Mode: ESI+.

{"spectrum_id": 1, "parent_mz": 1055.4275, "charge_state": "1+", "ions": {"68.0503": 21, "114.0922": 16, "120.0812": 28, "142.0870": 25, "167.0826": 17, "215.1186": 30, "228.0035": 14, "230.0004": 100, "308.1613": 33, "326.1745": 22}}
Fragments with one fitting formula: 142.0870 C7H12NO2+, 120.0812 C8H10N+, 114.0922 C6H12NO+, 68.0503 C4H6N+. Possible markers: 120.0812 (phenylalanine immonium). No formula scored well. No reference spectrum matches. Eluted at 5.8 min.

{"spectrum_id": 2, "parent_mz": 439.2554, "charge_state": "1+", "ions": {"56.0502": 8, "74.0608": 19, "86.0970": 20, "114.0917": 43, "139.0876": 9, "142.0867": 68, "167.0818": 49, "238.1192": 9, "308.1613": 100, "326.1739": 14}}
Fragments with one fitting formula: 139.0876 C7H11N2O+, 86.0970 C5H12N+, 74.0608 C3H8NO+, 56.0502 C3H6N+. Possible markers: 86.0970 (leucine or isoleucine immonium). Tentative formulas, best first: C21H35N4O6+ (85% of fragment height). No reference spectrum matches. Eluted at 5.8 min.

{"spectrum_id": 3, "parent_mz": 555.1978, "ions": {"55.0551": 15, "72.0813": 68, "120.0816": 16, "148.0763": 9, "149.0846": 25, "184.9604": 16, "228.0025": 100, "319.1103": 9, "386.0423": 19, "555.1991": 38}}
Fragments with one fitting formula: 120.0816 C8H10N+, 72.0813 C4H10N+, 55.0551 C4H7+. Possible markers: 120.0816 (phenylalanine immonium). No formula scored well. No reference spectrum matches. Eluted at 6.3 min.

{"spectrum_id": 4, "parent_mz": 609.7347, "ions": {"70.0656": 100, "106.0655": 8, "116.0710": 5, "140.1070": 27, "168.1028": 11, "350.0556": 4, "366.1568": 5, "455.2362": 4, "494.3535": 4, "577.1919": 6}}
Fragments with one fitting formula: 116.0710 C5H10NO2+, 106.0655 C7H8N+, 70.0656 C4H8N+. Possible markers: 70.0656 (proline immonium). No formula scored well. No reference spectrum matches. Eluted at 6.4 min.

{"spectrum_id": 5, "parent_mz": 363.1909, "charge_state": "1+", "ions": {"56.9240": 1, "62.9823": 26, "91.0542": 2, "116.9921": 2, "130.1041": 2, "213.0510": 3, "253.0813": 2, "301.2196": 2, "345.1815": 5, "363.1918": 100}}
Losses from the precursor: H2O to 345.1815. Fragments with one fitting formula: 91.0542 C7H7+. No formula scored well. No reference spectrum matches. Eluted at 9.3 min.

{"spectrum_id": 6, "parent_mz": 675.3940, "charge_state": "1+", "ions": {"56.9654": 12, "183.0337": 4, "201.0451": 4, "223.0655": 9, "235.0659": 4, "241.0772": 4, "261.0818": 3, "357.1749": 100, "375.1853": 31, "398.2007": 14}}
Tentative formulas, best first: C38H61O6P2+ (84% of fragment height). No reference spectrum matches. Eluted at 9.5 min.

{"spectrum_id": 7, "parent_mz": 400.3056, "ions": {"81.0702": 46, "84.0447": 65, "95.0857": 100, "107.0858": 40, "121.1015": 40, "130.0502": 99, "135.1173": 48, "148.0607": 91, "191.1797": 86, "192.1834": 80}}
Tentative composition C22H42NO5+. (p = 0.80). Eluted at 9.8 min.
Assigned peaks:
  191.1797 = C14H23+
  148.0607 = C5H10NO4+
  135.1173 = C10H15+
  130.0502 = C5H8NO3+
  121.1015 = C9H13+
  107.0858 = C8H11+
  95.0857 = C7H11+
  84.0447 = C4H6NO+
  81.0702 = C6H9+

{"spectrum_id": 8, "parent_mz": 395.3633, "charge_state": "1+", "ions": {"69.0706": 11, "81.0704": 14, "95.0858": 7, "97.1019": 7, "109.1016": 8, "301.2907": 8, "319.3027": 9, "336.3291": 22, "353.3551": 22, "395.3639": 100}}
Ion formula C24H47N2O2+; adduct and structure open. (p = 0.95). Eluted at 10.0 min.
Assigned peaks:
  395.3639 = C24H47N2O2+ precursor
  353.3551 = C22H45N2O+ (C2H2O lost)
  301.2907 = C22H37+ (C2H10N2O2 lost)
  109.1016 = C8H13+
  97.1019 = C7H13+
  95.0858 = C7H11+
  81.0704 = C6H9+
  69.0706 = C5H9+

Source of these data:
Organism or sample type: Cyanobacteria
MS platform: Q Exactive
Method: Q Exactive positive, data-dependent top 5
Study: Cyanobacteria 2286 metabolomics on Q Exactive
Tags: Cyanobacteria
